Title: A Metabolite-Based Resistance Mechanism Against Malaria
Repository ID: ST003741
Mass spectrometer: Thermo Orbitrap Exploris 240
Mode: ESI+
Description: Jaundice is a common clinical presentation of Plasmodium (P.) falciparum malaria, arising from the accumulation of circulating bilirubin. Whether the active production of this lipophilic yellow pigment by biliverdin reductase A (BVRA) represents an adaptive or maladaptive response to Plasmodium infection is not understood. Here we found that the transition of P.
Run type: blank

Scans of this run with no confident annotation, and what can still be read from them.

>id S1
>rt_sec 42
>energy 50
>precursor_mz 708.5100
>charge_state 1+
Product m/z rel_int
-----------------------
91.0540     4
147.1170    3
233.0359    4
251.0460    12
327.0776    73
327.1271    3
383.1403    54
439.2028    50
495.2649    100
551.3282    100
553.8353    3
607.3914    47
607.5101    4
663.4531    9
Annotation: Candidate ion formulas, none certain: C44H71NO4P+, score 0.27. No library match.

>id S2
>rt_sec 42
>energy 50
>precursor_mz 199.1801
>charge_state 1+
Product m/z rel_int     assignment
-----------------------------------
51.1840     18
58.5265     17
74.0964     100         C4H12N+
92.1366     17
100.0761    37          C5H10NO+ (loss of C6H13N)
145.2095    19
188.4000    16
Annotation: Ion C11H23N2O+, likely [M+H]+ of C11H22N2O; structure open. Likely class: Organic carbonic acids and derivatives. Confidence 0.89.
Possible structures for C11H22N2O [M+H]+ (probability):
3-cyclohexyl-1,1-diethylurea, CCN(CC)C(=O)NC1CCCCC1 0.22
not listed 0.78

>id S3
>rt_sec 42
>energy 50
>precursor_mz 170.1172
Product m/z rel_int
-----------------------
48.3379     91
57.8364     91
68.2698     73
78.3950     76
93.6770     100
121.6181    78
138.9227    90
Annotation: The ion is C9H16NO2+. A better scan would help confirm this. Much of the strong signal is not assigned to this ion.

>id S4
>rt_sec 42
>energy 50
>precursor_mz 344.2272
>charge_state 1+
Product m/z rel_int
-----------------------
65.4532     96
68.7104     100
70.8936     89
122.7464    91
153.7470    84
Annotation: Ion formula probably C14H34NO8+. A better scan would help confirm this. Much of the strong signal is not assigned to this ion.

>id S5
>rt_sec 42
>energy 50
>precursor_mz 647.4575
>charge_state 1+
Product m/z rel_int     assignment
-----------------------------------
71.9410     4
91.0541     7           C7H7+
95.0491     7
105.0700    5           C8H9+
119.0847    5           C9H11+
147.1168    37          C11H15+
235.0518    24          C12H12O3P+
291.1155    18
347.1756    12
441.2891    14
572.9443    4
591.3965    4           C38H56O3P+ (loss of C4H8)
624.1501    4
647.4581    100         C42H64O3P+ precursor
Annotation: Tentatively Irgafos 168, CC(C)(C)c1ccc(OP(Oc2ccc(C(C)(C)C)cc2C(C)(C)C)Oc2ccc(C(C)(C)C)cc2C(C)(C)C)c(C(C)(C)C)c1 (C42H63O3P, [M+H]+). Likely class: Benzene and substituted derivatives. Confidence 0.59.
Possible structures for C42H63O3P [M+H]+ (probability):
Irgafos 168, CC(C)(C)c1ccc(OP(Oc2ccc(C(C)(C)C)cc2C(C)(C)C)Oc2ccc(C(C)(C)C)cc2C(C)(C)C)c(C(C)(C)C)c1 0.59
tris(3,5-ditert-butylphenyl) phosphite, CC(C)(C)c1cc(OP(Oc2cc(C(C)(C)C)cc(C(C)(C)C)c2)Oc2cc(C(C)(C)C)cc(C(C)(C)C)c2)cc(C(C)(C)C)c1 0.03
tris(2,5-ditert-butylphenyl) phosphite, CC(C)(C)c1ccc(C(C)(C)C)c(OP(Oc2cc(C(C)(C)C)ccc2C(C)(C)C)Oc2cc(C(C)(C)C)ccc2C(C)(C)C)c1 0.03
not listed 0.35

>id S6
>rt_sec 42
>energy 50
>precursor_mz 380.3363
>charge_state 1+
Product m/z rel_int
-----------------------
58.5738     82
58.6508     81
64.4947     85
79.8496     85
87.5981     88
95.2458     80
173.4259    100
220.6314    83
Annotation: Ion formula probably C20H46NO5+. A better scan would help confirm this. Much of the strong signal is not assigned to this ion.

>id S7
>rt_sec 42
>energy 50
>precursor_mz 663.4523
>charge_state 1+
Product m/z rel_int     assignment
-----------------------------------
91.0539     6           C7H7+
105.0700    2
147.1163    6           C11H15+
153.0705    2
233.0364    4
251.0464    14          C12H12O4P+
307.1105    2
327.0776    74          C18H16O4P+
327.1276    3
383.1400    43          C22H24O4P+
439.2028    40          C26H32O4P+
495.2654    100         C30H40O4P+
551.3278    34          C34H48O4P+
607.3925    7
Annotation: Likely Tris(2,4-di-tert-butylphenyl)phosphate, CC(C)(C)c1ccc(OP(=O)(Oc2ccc(C(C)(C)C)cc2C(C)(C)C)Oc2ccc(C(C)(C)C)cc2C(C)(C)C)c(C(C)(C)C)c1 or a close isomer (C42H63O4P, [M+H]+). Confidence 0.79.
Possible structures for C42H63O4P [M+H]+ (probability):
Tris(2,4-di-tert-butylphenyl)phosphate, CC(C)(C)c1ccc(OP(=O)(Oc2ccc(C(C)(C)C)cc2C(C)(C)C)Oc2ccc(C(C)(C)C)cc2C(C)(C)C)c(C(C)(C)C)c1 0.46
tris(3,5-ditert-butylphenyl) phosphate, CC(C)(C)c1cc(OP(=O)(Oc2cc(C(C)(C)C)cc(C(C)(C)C)c2)Oc2cc(C(C)(C)C)cc(C(C)(C)C)c2)cc(C(C)(C)C)c1 0.05
tris[2-(2,4,4-trimethylpentan-2-yl)phenyl] phosphate, CC(C)(C)CC(C)(C)c1ccccc1OP(=O)(Oc1ccccc1C(C)(C)CC(C)(C)C)Oc1ccccc1C(C)(C)CC(C)(C)C 0.05
not listed 0.44

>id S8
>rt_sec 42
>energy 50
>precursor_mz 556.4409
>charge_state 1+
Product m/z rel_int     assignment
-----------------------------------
89.0598     46          C4H9O2+
124.9340    39
133.1013    100         C10H13+
149.0968    68          C10H13O+
223.0630    31
Annotation: Ion C28H62NO9+, likely [M+NH4]+ of C28H58O9; structure open. A better scan would help confirm this. Confidence 0.81. The spectrum may be mixed.
Possible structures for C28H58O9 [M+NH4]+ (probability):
Octaethylene glycol monododecyl ether, CCCCCCCCCCCCOCCOCCOCCOCCOCCOCCOCCOCCO 0.40
not listed 0.60

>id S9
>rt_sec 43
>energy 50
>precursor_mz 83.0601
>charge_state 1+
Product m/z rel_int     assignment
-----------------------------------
42.0338     100         C2H4N+ (loss of C2H3N)
58.5050     2
68.7373     2
83.0603     14          C4H7N2+ precursor
Annotation: The ion is C4H7N2+. A better scan would help confirm this. Confidence 0.96.

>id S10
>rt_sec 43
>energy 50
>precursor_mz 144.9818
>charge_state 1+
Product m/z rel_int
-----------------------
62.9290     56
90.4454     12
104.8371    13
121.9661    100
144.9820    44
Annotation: Reads as inorganic or metal-containing ion. Confidence 0.80.

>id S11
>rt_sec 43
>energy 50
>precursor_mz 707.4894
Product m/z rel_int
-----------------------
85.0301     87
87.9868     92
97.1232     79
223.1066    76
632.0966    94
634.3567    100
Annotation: Ion formula probably C35H72NaO12+. Another ion of the same compound would help confirm this. Much of the strong signal is not assigned to this ion.

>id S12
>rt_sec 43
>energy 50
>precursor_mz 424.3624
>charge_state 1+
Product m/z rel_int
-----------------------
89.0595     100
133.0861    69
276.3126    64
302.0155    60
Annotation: [M+NH4]+ of C22H46O6; a weak lead is Laureth-5, CCCCCCCCCCCCOCCOCCOCCOCCOCCO or something close to it. Confidence 0.60.
Possible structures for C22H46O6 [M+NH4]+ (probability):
Laureth-5, CCCCCCCCCCCCOCCOCCOCCOCCOCCO 0.18
not listed 0.82

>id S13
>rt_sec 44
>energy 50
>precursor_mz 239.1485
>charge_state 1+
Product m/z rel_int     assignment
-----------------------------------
69.3019     23
89.0593     100         C4H9O2+
120.0099    20
158.9674    23
Annotation: Ion formula probably C10H23O6+. Confidence 0.86.
Possible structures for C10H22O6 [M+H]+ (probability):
pentaethylene glycol, OCCOCCOCCOCCOCCO 0.36
not listed 0.64

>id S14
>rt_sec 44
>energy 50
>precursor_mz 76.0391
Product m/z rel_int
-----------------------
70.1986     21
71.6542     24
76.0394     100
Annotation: Ion formula probably C2H6NO2+. A better scan would help confirm this.

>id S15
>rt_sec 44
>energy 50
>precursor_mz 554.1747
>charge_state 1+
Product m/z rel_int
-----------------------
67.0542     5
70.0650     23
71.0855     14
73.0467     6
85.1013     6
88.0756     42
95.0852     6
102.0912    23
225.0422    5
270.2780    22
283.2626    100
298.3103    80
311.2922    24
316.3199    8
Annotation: Reads as siloxane background ion. A better scan would help confirm this. Confidence 0.93. The spectrum may be mixed.

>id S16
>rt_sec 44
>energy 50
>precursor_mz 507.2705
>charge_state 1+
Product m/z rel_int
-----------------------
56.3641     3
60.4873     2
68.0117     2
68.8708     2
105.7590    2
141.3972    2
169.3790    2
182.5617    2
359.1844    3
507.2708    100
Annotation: The ion is C29H40NaO6+. Another ion of the same compound would help confirm this.

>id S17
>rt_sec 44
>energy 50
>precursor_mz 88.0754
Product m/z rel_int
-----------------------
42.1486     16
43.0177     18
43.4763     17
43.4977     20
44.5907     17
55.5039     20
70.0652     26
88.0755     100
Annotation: Ion C4H10NO+, likely [M+H]+ of C4H9NO; structure open.

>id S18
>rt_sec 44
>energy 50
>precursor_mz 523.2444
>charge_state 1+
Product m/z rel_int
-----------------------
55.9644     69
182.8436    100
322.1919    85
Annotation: The ion is C29H40KO6+. Another ion of the same compound would help confirm this.

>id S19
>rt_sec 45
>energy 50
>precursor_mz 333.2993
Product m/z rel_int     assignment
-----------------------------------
57.0698     100         C4H9+
58.0650     19
59.0491     4
59.0684     3
69.0697     3
71.0854     52          C5H11+
85.1010     24          C6H13+
89.0595     46
91.0540     35          C7H7+
92.0574     16
133.0861    5
151.0962    12          C6H15O4+
240.2683    3
241.2720    8
Annotation: [M+H]+ of C19H40O4; a weak lead is 2-[2-(2-tridecoxyethoxy)ethoxy]ethanol, CCCCCCCCCCCCCOCCOCCOCCO or something close to it. Confidence 0.57.
Possible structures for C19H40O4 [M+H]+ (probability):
2-[2-(2-tridecoxyethoxy)ethoxy]ethanol, CCCCCCCCCCCCCOCCOCCOCCO 0.57
2-[2-[2-(11-methyldodecoxy)ethoxy]ethoxy]ethanol, CC(C)CCCCCCCCCCOCCOCCOCCO 0.06
not listed 0.37

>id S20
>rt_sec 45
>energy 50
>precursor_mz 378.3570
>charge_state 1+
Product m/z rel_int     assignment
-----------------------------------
57.0698     79          C4H9+
79.0545     100         C6H7+
90.9746     66
93.0699     90          C7H9+
121.1010    86          C9H13+
127.1359    64
Annotation: The ion is C21H48NO4+. A better scan would help confirm this. Confidence 0.97.

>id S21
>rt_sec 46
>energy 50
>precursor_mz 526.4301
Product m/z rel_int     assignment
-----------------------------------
57.0698     22          C4H9+
67.0540     3
69.0698     4           C5H9+
70.0650     24
71.0854     13          C5H11+
81.0698     4           C6H9+
85.1011     5           C6H13+
88.0755     33
95.0853     4           C7H11+
102.0912    16
255.2306    3
270.2788    85          C17H36NO+
283.2628    100         C18H35O2+
288.2895    7           C17H38NO2+
Annotation: Ion formula probably C27H60NO8+. Confidence 0.70. The spectrum may be mixed.

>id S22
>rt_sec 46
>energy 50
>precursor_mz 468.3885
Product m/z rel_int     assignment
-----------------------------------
57.0700     35          C4H9+
71.0861     22          C5H11+
80.9006     18
89.0598     100
91.0541     22          C7H7+
95.1290     18
111.9535    18
133.0860    57
133.1011    49          C10H13+
134.1052    22
206.0876    19
312.6587    19
Annotation: [M+NH4]+ of C24H50O7; a weak lead is Hexaethylene glycol monododecyl ether, CCCCCCCCCCCCOCCOCCOCCOCCOCCOCCO or something close to it. A better scan would help confirm this. Confidence 0.51.
Possible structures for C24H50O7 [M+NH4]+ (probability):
Hexaethylene glycol monododecyl ether, CCCCCCCCCCCCOCCOCCOCCOCCOCCOCCO 0.51
not listed 0.49

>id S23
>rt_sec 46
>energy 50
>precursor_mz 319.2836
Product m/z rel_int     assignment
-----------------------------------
57.0698     100         C4H9+
71.0854     65          C5H11+
81.0701     10          C6H9+
82.0658     10
85.1013     33          C6H13+
89.0595     48
147.0808    12
Annotation: Likely Triethylene Glycol Monododecyl Ether, CCCCCCCCCCCCOCCOCCOCCO or a close isomer (C18H38O4, [M+H]+). Likely class: Organooxygen compounds. Confidence 0.73.
Possible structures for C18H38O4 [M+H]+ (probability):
Triethylene Glycol Monododecyl Ether, CCCCCCCCCCCCOCCOCCOCCO 0.73
not listed 0.27

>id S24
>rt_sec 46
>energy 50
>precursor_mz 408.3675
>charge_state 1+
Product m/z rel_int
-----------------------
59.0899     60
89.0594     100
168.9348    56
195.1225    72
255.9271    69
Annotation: Ion formula probably C22H50NO5+. A better scan would help confirm this. Much of the strong signal is not assigned to this ion.

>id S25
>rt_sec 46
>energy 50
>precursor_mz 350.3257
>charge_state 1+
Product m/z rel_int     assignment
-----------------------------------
57.0697     100         C4H9+
59.0492     5           C3H7O+
65.0586     2
71.0854     65          C5H11+
85.1009     30          C6H13+
89.0595     67
133.0861    12
138.8872    3
151.0963    48          C6H15O4+
Annotation: [M+NH4]+ of C19H40O4; a weak lead is 2-[2-(2-tridecoxyethoxy)ethoxy]ethanol, CCCCCCCCCCCCCOCCOCCOCCO or something close to it. Likely class: Organooxygen compounds. Confidence 0.57.
Possible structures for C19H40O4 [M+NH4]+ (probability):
2-[2-(2-tridecoxyethoxy)ethoxy]ethanol, CCCCCCCCCCCCCOCCOCCOCCO 0.57
2-[2-[2-(11-methyldodecoxy)ethoxy]ethoxy]ethanol, CC(C)CCCCCCCCCCOCCOCCOCCO 0.07
not listed 0.36

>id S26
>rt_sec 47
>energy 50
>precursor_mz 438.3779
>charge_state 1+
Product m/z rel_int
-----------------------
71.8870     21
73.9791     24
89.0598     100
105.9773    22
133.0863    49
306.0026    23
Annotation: Ion C23H52NO6+, likely [M+NH4]+ of C23H48O6; structure open. A better scan would help confirm this. Confidence 0.92.
Possible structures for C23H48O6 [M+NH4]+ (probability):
2-[2-[2-[2-(2-tridecoxyethoxy)ethoxy]ethoxy]ethoxy]ethanol, CCCCCCCCCCCCCOCCOCCOCCOCCOCCO 0.30
not listed 0.70

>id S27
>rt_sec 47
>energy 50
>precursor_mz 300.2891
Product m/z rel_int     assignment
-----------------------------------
57.0698     34          C4H9+
62.0600     100         C2H8NO+
68.0711     12
297.2764    14
Annotation: [M+H]+ of C18H37NO2; a weak lead is Palmitoylethanolamide, CCCCCCCCCCCCCCCC(=O)NCCO or something close to it. Confidence 0.64.
Possible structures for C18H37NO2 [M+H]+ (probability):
Palmitoylethanolamide, CCCCCCCCCCCCCCCC(=O)NCCO 0.32
not listed 0.68

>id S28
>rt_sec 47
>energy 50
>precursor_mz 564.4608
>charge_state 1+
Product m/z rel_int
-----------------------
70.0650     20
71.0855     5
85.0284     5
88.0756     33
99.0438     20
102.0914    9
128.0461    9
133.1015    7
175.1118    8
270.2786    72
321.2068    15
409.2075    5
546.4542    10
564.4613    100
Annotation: Candidate ion formulas, none certain: C34H62NO5+, score 0.89. If C34H62NO5+: main product ions: 270.2786 C17H36NO+, 175.1118 C12H15O+, 133.1015 C10H13+, 99.0438 C5H7O2+, 85.0284 C4H5O2+, 71.0855 C5H11+. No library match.

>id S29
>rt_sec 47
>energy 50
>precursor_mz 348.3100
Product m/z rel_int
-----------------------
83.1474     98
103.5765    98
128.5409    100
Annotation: Ion formula probably C19H42NO4+. A better scan would help confirm this. Much of the strong signal is not assigned to this ion.
